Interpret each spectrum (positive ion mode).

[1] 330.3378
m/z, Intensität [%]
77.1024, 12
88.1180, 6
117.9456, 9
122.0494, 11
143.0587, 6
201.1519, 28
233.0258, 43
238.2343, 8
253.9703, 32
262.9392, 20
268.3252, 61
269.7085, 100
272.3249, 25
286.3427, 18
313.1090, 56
Best ion formula, uncertain: C20H44NO2+. Some main peaks are unassigned, so the spectrum may be mixed. Elutes at 24.3 min.

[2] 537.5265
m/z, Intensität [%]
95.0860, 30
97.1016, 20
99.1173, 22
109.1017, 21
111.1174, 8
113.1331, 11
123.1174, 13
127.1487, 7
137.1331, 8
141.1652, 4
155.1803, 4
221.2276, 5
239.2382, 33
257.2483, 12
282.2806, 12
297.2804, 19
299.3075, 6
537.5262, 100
Candidate ion formulas, none certain: C35H69O3+ (score 0.72, explains 82%). If right, neutral C35H68O3, [M+H]+. Assuming C35H69O3+: main product ions: 297.2804 C19H37O2+, 257.2483 C16H33O2+, 239.2382 C16H31O+, 221.2276 C16H29+, 155.1803 C11H23+, 141.1652 C10H21+, 137.1331 C10H17+, 127.1487 C9H19+, 123.1174 C9H15+, 113.1331 C8H17+, 111.1174 C8H15+, 109.1017 C8H13+, 99.1173 C7H15+, 97.1016 C7H13+, 95.0860 C7H11+. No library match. Elutes at 24.4 min.

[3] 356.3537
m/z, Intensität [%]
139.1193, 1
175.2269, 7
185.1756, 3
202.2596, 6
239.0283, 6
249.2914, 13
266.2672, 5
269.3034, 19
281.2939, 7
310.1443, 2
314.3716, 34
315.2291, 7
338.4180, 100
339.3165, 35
The ion is C22H46NO2+. Some main peaks are unassigned, so the spectrum may be mixed. Elutes at 24.5 min.

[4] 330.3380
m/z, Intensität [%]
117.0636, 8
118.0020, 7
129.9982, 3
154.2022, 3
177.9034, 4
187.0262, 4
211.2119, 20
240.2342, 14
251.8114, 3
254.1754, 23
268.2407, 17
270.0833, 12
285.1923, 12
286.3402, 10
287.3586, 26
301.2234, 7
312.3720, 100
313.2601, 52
Best ion formula, uncertain: C20H44NO2+. Some main peaks are unassigned, so the spectrum may be mixed. Elutes at 24.5 min.

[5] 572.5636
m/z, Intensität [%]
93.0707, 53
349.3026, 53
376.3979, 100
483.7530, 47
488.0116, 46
Best ion formula, uncertain: C35H74NO4+. This scan alone may not settle the call. Elutes at 24.5 min.

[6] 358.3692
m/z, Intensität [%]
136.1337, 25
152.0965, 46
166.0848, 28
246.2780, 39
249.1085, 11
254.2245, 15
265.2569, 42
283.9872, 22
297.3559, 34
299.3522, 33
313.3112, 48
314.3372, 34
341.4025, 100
The ion is C22H48NO2+. Elutes at 24.5 min.

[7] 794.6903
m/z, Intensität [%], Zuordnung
282.3082, 3, 
368.4459, 5, 
444.3335, 3, 
602.6685, 8, 
614.5731, 100, C37H76NO5+
615.2288, 100, 
616.6749, 24, 
632.0493, 4, 
632.6851, 45, 
751.5981, 2, 
776.7806, 1, 
The ion is C48H92NO7+. Likely class: Sphingolipids. This scan alone may not settle the call. Elutes at 24.6 min.

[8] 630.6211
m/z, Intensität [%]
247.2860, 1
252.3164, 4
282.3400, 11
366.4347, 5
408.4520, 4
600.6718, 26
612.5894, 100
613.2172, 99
Best ion formula, uncertain: C42H80NO2+. This scan alone may not settle the call. Some main peaks are unassigned, so the spectrum may be mixed. Elutes at 24.6 min.

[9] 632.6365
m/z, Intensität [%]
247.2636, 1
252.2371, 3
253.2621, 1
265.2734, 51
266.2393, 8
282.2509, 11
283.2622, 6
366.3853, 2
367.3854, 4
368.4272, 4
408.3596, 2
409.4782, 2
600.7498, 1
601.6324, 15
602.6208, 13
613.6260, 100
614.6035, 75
Reads as inorganic or metal-containing ion. Elutes at 24.6 min.

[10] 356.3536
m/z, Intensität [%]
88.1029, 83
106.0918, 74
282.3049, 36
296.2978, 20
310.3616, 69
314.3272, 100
The ion is C22H46NO2+. Some main peaks are unassigned, so the spectrum may be mixed. Elutes at 24.6 min.

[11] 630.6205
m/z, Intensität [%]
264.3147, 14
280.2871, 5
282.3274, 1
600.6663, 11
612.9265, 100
Reads as inorganic or metal-containing ion. Elutes at 24.7 min.

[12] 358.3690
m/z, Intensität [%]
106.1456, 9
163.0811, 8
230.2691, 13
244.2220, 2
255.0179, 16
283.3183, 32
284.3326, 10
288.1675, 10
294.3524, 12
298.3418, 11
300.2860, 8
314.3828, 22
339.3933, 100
Best ion formula, uncertain: C22H48NO2+. Elutes at 24.7 min.

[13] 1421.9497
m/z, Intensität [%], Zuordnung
95.0863, 6, C7H11+
109.1021, 5, C8H13+
121.1023, 4, C9H13+
135.1180, 5, C10H15+
149.1339, 4, C11H17+
176.9946, 3, 
219.2127, 4, 
237.2225, 7, C16H29O+
256.9604, 13, C3H8NaO8P2+
265.2549, 5, 
274.9706, 100, C3H10NaO9P2+
547.4755, 18, 
549.4918, 3, 
573.4903, 29, 
575.5068, 30, 
601.5217, 19, 
812.3907, 3, 
1143.6582, 3, 
A weak lead: CL 68:5, C77H140O17P2, [M+Na]+. Another ion of the same compound would help confirm this. Elutes at 24.8 min.

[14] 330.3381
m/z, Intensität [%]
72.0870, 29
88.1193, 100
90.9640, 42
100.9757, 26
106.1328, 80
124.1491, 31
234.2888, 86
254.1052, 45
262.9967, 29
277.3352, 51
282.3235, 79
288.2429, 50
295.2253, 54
Best ion formula, uncertain: C20H44NO2+. Some main peaks are unassigned, so the spectrum may be mixed. Elutes at 24.8 min.

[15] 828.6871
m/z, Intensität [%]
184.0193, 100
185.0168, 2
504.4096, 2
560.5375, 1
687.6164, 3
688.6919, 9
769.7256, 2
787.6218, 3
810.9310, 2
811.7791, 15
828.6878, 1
Best ion formula, uncertain: C48H95NO7P+. This scan alone may not settle the call. Some main peaks are unassigned, so the spectrum may be mixed. Elutes at 24.9 min.

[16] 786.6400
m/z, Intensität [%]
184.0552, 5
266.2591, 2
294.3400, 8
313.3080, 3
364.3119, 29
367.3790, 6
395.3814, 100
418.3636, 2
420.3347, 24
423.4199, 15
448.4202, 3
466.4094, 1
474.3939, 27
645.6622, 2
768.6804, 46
Best ion formula, uncertain: C45H89NO7P+. Likely class: Glycerophospholipids. This scan alone may not settle the call. Elutes at 24.9 min.

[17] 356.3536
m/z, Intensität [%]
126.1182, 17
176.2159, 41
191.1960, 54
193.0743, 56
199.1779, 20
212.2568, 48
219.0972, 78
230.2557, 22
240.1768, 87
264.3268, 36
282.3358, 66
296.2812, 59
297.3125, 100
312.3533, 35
The ion is C22H46NO2+. Some main peaks are unassigned, so the spectrum may be mixed. Elutes at 25.0 min.

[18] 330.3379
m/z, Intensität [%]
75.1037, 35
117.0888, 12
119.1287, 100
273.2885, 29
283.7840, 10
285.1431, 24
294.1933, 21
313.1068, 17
C20H44NO2+; most likely C20H40O2 as [M+NH4]+. No structure assigned. Some main peaks are unassigned, so the spectrum may be mixed. Elutes at 25.0 min.

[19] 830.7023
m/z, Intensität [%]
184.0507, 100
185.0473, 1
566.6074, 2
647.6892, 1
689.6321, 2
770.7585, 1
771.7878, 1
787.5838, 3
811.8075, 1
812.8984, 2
Best ion formula, uncertain: C48H97NO7P+. This scan alone may not settle the call. Elutes at 25.0 min.

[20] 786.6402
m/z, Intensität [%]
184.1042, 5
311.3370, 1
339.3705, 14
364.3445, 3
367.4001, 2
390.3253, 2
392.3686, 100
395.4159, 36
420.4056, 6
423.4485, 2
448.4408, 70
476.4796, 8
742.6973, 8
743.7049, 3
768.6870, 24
The ion is C45H89NO7P+. This scan alone may not settle the call. Elutes at 25.1 min.

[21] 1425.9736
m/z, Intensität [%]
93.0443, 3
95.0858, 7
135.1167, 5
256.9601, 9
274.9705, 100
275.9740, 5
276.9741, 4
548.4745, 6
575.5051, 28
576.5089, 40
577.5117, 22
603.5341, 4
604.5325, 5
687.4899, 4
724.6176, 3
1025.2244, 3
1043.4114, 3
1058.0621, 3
Best ion formula, uncertain: C77H142NaO17P2+. What was isolated is the M+2 isotope of that ion. Elutes at 25.1 min.

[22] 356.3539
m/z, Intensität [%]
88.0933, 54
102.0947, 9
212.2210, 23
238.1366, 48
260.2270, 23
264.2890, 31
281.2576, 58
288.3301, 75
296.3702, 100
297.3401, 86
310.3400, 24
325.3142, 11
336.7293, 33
Best ion formula, uncertain: C22H46NO2+. Some main peaks are unassigned, so the spectrum may be mixed. Elutes at 25.1 min.

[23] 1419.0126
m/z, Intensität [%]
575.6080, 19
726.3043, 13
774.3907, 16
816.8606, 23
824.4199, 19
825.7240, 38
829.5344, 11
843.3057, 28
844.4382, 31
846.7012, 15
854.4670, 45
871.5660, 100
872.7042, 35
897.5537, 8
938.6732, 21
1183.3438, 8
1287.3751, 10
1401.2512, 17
Best ion formula, uncertain: C77H146NO17P2+. This scan alone may not settle the call. Some main peaks are unassigned, so the spectrum may be mixed. Elutes at 25.1 min.

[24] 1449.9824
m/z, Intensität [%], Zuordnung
95.0859, 4, C7H11+
97.1017, 2, 
109.1013, 3, 
121.1019, 3, 
135.1173, 3, 
176.9931, 3, 
195.0039, 3, 
237.2224, 2, 
256.9598, 10, C3H8NaO8P2+
263.2368, 2, 
265.2539, 6, C18H33O+
274.9703, 100, C3H10NaO9P2+
573.4880, 5, 
575.5051, 42, 
601.5212, 39, 
603.5365, 8, 
849.4726, 3, 
875.4841, 3, 
Best ion formula, uncertain: C79H144NaO17P2+. Elutes at 25.2 min.

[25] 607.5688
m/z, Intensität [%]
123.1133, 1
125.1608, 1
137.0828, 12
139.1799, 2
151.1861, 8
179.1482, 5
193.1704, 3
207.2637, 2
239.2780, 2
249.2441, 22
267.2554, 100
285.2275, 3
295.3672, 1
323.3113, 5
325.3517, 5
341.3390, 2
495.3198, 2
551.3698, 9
The ion is C39H75O4+. This scan alone may not settle the call. Some main peaks are unassigned, so the spectrum may be mixed. Elutes at 25.2 min.

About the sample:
Source: Homo sapiens
MS platform: LTQ Orbitrap Velos
Preparation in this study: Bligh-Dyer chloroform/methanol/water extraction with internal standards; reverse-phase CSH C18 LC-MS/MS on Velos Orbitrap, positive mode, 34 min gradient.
Material: cells
Time: 48 h
Treatment: viral protein NSP13 plasmid
Strain: HEK293T
Dataset: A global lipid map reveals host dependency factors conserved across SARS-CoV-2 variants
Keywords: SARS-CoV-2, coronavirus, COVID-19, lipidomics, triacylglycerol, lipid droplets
